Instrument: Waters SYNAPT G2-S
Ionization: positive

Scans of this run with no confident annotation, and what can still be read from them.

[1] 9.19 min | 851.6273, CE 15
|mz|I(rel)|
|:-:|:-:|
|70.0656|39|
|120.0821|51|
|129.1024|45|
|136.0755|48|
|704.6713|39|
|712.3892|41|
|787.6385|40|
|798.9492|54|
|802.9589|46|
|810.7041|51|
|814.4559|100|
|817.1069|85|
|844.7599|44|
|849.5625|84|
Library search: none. No confident formula. The spectrum may be mixed.

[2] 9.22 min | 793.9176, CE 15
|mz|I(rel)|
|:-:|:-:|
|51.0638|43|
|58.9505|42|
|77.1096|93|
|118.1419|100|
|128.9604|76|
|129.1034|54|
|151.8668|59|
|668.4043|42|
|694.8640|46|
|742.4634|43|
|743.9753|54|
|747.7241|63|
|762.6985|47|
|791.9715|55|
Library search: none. No confident formula. The spectrum may be mixed.

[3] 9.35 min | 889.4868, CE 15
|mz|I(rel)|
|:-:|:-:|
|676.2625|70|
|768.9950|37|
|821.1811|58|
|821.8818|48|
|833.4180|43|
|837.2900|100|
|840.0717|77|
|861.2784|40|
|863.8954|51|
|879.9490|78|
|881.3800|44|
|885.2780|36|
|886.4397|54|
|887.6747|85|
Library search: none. No confident formula. Precursor loses C4H8 to 833.4180. The spectrum may be mixed.

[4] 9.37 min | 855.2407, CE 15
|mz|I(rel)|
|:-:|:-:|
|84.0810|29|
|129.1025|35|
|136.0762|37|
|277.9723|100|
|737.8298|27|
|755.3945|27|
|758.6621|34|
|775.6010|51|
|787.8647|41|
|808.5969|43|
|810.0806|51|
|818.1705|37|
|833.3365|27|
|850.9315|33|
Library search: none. No confident formula. The spectrum may be mixed.

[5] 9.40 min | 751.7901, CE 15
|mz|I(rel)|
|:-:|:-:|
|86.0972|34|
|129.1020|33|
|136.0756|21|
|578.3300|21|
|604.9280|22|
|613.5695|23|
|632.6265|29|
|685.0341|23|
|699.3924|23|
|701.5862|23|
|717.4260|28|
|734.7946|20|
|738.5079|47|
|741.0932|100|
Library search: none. No confident formula. The spectrum may be mixed.

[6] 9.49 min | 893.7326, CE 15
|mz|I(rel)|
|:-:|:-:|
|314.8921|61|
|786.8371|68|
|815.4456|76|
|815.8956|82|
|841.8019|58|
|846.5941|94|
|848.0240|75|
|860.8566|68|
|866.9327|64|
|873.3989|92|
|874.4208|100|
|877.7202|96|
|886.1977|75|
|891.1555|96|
Likely multiply charged ion. Another ion of the same compound would help confirm this. Confidence 0.90. The spectrum may be mixed.

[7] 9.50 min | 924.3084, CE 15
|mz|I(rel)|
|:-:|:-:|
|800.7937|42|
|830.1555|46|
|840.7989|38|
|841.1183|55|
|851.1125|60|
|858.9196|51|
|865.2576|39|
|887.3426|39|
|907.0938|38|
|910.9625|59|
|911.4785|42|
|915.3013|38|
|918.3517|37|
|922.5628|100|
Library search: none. No confident formula. The spectrum may be mixed.

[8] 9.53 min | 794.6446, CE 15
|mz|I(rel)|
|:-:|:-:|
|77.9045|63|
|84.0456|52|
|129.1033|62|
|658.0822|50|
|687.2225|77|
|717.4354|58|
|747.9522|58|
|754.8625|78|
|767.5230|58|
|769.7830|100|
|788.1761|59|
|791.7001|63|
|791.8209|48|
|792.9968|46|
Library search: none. No confident formula. The spectrum may be mixed.

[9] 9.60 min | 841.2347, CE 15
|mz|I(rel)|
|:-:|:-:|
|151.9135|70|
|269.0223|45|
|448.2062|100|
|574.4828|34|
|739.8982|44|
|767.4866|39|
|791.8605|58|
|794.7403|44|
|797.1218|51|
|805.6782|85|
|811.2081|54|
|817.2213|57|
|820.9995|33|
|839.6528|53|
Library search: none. No confident formula. The spectrum may be mixed.

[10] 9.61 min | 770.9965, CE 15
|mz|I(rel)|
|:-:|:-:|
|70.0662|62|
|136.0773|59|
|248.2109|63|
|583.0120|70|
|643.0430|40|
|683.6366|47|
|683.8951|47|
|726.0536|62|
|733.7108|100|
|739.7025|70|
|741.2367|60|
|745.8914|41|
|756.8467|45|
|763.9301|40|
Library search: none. No confident formula. The spectrum may be mixed.

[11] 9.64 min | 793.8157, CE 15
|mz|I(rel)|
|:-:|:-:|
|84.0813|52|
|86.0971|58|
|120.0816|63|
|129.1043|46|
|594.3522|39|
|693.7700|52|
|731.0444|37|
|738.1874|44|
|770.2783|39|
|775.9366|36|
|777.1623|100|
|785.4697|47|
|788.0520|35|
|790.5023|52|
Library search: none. No confident formula. The spectrum may be mixed.

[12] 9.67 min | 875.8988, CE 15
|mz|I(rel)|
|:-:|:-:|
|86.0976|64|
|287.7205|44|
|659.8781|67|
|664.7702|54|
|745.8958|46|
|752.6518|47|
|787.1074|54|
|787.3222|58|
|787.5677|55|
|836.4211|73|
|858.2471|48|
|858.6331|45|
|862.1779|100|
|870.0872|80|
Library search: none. No confident formula. The spectrum may be mixed.

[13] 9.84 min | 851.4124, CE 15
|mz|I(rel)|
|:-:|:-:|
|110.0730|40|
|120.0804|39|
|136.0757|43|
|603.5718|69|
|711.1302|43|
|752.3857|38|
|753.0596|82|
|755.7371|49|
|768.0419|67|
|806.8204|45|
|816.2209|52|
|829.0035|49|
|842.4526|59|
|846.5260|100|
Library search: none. No confident formula. The spectrum may be mixed.

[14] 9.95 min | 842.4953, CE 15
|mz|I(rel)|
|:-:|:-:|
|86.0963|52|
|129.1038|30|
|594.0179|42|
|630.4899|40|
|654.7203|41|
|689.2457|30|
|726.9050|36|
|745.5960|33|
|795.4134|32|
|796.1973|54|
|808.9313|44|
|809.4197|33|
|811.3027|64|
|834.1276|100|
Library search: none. No confident formula. The spectrum may be mixed.

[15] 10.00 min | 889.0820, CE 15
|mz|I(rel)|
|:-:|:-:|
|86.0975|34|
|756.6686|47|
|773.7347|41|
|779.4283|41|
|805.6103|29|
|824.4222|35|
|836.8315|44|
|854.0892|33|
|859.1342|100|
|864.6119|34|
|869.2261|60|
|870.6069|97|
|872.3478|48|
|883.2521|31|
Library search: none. No confident formula. The spectrum may be mixed.

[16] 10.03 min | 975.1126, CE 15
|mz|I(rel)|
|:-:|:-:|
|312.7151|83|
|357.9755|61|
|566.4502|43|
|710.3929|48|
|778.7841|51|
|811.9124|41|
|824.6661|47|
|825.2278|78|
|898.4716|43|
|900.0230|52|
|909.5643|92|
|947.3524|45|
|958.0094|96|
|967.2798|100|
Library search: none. No confident formula. The spectrum may be mixed.

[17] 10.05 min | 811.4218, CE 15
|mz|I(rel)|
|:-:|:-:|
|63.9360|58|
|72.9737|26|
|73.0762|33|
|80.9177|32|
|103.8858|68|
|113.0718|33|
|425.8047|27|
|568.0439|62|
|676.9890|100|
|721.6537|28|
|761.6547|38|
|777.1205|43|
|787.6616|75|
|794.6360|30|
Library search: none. No confident formula. The spectrum may be mixed.

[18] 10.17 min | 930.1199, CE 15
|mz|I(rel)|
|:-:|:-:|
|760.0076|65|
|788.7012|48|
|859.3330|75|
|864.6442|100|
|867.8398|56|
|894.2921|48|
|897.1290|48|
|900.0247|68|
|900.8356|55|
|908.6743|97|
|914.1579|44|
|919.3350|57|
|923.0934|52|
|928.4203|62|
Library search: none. No confident formula. The spectrum may be mixed.

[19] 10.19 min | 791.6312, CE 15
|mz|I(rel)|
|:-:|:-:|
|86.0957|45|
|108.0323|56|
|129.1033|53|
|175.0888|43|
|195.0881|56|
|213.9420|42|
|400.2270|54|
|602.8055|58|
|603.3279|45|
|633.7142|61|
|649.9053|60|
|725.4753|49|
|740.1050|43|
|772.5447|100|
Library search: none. No confident formula. The spectrum may be mixed.

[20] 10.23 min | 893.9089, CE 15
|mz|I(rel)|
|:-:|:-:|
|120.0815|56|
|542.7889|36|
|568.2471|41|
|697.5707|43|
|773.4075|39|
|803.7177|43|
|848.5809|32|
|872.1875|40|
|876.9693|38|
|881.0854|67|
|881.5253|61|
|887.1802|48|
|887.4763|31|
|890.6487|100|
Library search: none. No confident formula. The spectrum may be mixed.

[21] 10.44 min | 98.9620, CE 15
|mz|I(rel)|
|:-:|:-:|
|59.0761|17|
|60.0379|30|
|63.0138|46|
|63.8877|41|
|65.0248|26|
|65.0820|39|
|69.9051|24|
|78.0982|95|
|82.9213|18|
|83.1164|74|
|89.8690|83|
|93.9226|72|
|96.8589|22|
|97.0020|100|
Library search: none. No confident formula. The spectrum may be mixed.

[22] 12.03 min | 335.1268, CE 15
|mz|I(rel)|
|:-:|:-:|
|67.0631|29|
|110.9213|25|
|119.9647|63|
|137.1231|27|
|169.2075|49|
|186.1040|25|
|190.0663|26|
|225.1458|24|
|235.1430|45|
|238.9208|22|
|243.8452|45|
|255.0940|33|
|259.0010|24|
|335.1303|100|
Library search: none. No confident formula.

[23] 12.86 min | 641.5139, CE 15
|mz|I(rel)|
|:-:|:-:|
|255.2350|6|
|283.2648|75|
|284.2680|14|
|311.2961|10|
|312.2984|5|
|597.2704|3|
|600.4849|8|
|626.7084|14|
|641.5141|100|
C39H70NaO5+; most likely C39H70O5 as [M+Na]+. No structure assigned. Class: Glycerolipids. A better scan would help confirm this. Confidence 0.73.
Peaks: 283.2648: C18H35O2+; 311.2961: C20H39O2+; 641.5141: C39H70NaO5+ (precursor)

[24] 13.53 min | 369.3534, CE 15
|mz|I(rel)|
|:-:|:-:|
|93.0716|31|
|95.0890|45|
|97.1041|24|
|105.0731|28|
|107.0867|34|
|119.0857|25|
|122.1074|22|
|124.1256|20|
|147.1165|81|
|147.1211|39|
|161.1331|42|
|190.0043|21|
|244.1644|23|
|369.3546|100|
Best ion formula, uncertain: C27H45+. A better scan would help confirm this. Some main peaks are unassigned, so the spectrum may be mixed.

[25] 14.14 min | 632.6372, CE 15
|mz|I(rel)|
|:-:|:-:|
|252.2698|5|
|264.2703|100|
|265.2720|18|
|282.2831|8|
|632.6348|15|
Probably Cer 42:1;O2, C42H83NO3, as [M+H-H2O]+. Confidence 0.79.
Peaks: 252.2698: C17H34N+; 264.2703: C18H34N+; 632.6348: C42H82NO2+ (precursor)

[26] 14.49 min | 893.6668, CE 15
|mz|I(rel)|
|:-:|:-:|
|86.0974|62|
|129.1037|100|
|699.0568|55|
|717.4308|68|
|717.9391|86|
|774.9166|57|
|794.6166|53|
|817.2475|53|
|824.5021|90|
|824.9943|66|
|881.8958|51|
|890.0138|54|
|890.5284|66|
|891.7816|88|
Likely multiply charged ion. Another ion of the same compound would help confirm this. Confidence 0.90. The spectrum may be mixed.

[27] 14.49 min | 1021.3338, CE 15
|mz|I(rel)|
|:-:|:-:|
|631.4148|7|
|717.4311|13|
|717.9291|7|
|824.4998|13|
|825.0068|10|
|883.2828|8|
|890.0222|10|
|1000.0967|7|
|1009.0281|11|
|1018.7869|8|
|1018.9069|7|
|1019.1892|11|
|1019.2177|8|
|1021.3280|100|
Likely multiply charged ion. Another ion of the same compound would help confirm this. Confidence 0.90. The spectrum may be mixed.

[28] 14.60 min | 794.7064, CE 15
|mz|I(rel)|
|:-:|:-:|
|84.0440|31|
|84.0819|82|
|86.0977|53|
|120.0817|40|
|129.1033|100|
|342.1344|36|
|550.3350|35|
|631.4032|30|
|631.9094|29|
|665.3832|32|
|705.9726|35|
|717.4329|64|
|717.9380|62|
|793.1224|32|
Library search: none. No confident formula. The spectrum may be mixed.

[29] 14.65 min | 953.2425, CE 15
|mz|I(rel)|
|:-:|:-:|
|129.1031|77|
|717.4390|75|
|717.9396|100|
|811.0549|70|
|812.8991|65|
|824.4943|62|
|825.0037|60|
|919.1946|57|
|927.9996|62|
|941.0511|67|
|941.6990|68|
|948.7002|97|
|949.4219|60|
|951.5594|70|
Likely multiply charged ion. Another ion of the same compound would help confirm this. Confidence 0.90. The spectrum may be mixed.

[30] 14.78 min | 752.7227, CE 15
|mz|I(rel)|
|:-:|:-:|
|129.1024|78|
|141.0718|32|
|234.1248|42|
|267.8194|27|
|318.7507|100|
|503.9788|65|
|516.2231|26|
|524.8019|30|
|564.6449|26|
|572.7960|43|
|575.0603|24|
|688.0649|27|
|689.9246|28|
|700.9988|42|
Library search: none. No confident formula. The spectrum may be mixed.
